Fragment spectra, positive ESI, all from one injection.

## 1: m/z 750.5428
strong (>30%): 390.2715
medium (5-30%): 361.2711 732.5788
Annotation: Composition C43H77NO7P+; not identified further. This scan alone may not settle the call. Observed at 20.5 min.

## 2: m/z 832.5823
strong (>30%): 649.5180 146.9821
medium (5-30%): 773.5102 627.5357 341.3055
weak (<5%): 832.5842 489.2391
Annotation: Tentatively the lipid PC 38:4 (C46H84NO8P, [M+Na]+). Observed at 20.6 min.
Annotated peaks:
146.9821 C2H5NaO4P+
341.3055 C21H41O3+
489.2391 C25H39NaO6P+
773.5102 C43H75NaO8P+ (C3H9N lost)
832.5842 C46H84NNaO8P+ precursor

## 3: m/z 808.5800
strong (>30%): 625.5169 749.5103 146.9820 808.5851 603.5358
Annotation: Best ion formula, uncertain: C44H84NNaO8P+. Class: Glycerophospholipids. Observed at 20.9 min.
Annotated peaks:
146.9820 C2H5NaO4P+
749.5103 C41H75NaO8P+ (C3H9N lost)
808.5851 C44H84NNaO8P+ precursor

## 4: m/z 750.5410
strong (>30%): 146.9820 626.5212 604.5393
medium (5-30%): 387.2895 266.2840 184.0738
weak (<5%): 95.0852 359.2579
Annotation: Composition C43H77NO7P+; not identified further. Much of the strong signal is not assigned to this ion. Observed at 20.9 min.

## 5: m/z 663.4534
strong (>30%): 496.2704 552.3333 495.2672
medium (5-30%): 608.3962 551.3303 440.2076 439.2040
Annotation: Likely Tris(2,4-di-tert-butylphenyl)phosphate, CC(C)(C)c1ccc(OP(=O)(Oc2ccc(C(C)(C)C)cc2C(C)(C)C)Oc2ccc(C(C)(C)C)cc2C(C)(C)C)c(C(C)(C)C)c1 (C42H63O4P, [M+H]+). Observed at 21.1 min.

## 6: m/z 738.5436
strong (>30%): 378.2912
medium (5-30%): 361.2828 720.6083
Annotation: Best ion formula, uncertain: C42H77NO7P+. This scan alone may not settle the call. Observed at 21.2 min.

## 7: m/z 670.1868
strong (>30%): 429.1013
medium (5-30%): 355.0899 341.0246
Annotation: Reads as siloxane background ion. This scan alone may not settle the call. Observed at 21.2 min.

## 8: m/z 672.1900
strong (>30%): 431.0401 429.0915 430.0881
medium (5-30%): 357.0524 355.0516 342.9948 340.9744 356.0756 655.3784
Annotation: Reads as siloxane background ion. This scan alone may not settle the call. Observed at 21.2 min.

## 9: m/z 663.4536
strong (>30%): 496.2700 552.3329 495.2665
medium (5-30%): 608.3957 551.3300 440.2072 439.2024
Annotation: Likely Tris(2,4-di-tert-butylphenyl)phosphate, CC(C)(C)c1ccc(OP(=O)(Oc2ccc(C(C)(C)C)cc2C(C)(C)C)Oc2ccc(C(C)(C)C)cc2C(C)(C)C)c(C(C)(C)C)c1 (C42H63O4P, [M+H]+). Observed at 21.3 min.

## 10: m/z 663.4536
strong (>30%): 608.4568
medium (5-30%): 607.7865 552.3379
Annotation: Composition C42H64O4P+; not identified further. This scan alone may not settle the call. Much of the strong signal is not assigned to this ion. Observed at 21.3 min.

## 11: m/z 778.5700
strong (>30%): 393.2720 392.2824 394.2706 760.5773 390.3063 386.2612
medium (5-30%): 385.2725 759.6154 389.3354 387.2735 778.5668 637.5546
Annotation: C45H81NO7P+; most likely C45H80NO7P as [M+H]+. No structure assigned. Class: Glycerophospholipids. This scan alone may not settle the call. Observed at 21.6 min.
Annotated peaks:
394.2706 C19H41NO5P+
778.5668 C45H81NO7P+ precursor

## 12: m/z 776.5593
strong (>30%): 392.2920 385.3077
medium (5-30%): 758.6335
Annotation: Best ion formula, uncertain: C45H79NO7P+. Class: Glycerophospholipids. Observed at 21.6 min.
Annotated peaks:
392.2920 C20H43NO4P+

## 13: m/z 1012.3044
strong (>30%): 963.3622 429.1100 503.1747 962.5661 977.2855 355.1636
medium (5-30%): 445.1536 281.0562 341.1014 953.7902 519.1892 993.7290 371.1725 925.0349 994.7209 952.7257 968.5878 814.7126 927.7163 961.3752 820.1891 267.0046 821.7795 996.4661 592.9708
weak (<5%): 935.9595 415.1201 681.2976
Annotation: Reads as siloxane background ion. This scan alone may not settle the call. Observed at 21.6 min.

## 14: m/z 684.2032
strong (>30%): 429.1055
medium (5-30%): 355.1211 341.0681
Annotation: Reads as siloxane background ion. This scan alone may not settle the call. Observed at 21.7 min.

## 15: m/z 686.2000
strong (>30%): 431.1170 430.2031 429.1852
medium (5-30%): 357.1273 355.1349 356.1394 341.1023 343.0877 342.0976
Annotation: Reads as siloxane background ion. This scan alone may not settle the call. Observed at 21.7 min.

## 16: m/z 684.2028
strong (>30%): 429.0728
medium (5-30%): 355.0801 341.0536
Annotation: Reads as siloxane background ion. This scan alone may not settle the call. Observed at 21.8 min.

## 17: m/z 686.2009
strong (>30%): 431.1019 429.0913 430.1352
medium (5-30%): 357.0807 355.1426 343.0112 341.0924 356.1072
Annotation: Reads as siloxane background ion. This scan alone may not settle the call. Observed at 21.8 min.

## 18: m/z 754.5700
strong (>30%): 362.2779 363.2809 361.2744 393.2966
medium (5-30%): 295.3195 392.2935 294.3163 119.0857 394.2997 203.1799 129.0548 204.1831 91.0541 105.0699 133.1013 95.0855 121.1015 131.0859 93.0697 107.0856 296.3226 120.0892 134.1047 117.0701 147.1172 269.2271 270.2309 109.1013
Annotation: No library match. No confident formula. By mass alone: 147.1172 C11H15+, 133.1013 C10H13+, 131.0859 C10H11+, 129.0548 C6H9O3+, 121.1015 C9H13+, 119.0857 C9H11+, 117.0701 C9H9+, 109.1013 C8H13+, 107.0856 C8H11+, 105.0699 C8H9+, 95.0855 C7H11+, 93.0697 C7H9+, 91.0541 C7H7+. Often a marker: 91.0541 (benzyl or tropylium); isomers are possible. Observed at 21.9 min.

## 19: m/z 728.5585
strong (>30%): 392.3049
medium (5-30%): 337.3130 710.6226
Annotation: Best ion formula, uncertain: C41H79NO7P+. This scan alone may not settle the call. Observed at 22.1 min.

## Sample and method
Source: Homo sapiens
Acquired on: LTQ Velos ETD
Sample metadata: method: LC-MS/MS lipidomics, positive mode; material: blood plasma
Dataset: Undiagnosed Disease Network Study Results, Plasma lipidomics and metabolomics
